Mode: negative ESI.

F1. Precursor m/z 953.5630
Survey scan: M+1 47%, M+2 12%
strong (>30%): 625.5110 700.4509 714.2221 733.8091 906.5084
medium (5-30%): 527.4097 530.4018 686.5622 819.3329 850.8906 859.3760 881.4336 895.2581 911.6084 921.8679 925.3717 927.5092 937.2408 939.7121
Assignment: Tentative composition C46H87N2O14P2-. This ion alone may not settle the call. Much of the strong signal is not assigned to this ion. Elutes at 4782 s. Energy setting: 35.

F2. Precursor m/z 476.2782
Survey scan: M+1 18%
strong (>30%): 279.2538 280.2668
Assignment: The ion is C23H43NO7P-. This scan alone may not settle the call. Elutes at 4767 s. Energy setting: 35.

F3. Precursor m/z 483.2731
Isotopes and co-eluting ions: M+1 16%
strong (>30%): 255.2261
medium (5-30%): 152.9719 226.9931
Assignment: Tentative composition C22H44O9P-. This scan alone may not settle the call. Elutes at 4764 s. Energy setting: 35.

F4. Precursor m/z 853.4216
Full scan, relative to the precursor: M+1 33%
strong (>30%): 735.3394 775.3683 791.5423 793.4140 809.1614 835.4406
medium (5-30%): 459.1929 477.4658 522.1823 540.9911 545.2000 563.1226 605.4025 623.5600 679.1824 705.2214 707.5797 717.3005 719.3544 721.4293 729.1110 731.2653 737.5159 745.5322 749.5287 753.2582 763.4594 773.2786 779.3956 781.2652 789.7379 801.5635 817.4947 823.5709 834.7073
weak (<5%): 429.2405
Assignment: Tentative composition C43H65O17-. This scan alone may not settle the call. Much of the strong signal is not assigned to this ion. Elutes at 4768 s. Energy setting: 35.

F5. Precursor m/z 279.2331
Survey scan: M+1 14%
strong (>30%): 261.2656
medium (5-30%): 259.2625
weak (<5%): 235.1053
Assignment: Tentative composition C18H31O2-. Much of the strong signal is not assigned to this ion. Elutes at 4773 s. Energy setting: 35.

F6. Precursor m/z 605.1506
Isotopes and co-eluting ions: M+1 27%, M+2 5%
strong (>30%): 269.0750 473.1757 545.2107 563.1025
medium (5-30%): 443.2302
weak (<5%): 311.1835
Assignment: Precursor loses C3H6 to 563.1025. The ion is C28H29O15-. This scan alone may not settle the call. Much of the strong signal is not assigned to this ion. Elutes at 4789 s. Energy setting: 35.

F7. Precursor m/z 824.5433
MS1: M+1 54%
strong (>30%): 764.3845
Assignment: Tentative composition C45H79NO10P-. Much of the strong signal is not assigned to this ion. Elutes at 4787 s. Energy setting: 35.

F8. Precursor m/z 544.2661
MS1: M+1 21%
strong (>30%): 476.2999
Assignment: Tentative composition C24H44NNaO9P-. This ion alone may not settle the call. Elutes at 4784 s. Energy setting: 35.

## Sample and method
Listed for the study as a whole: Petroselinum crispum, blank sample
Mass spectrometer: LTQ-FT (Thermo Fisher Scientific)
Sample metadata: cultivar: Paramount; organism: Petroselinum crispum; tissue: shoot; treatment: greenhouse grown
Dataset: LC-MS analysis of parsley
Accession: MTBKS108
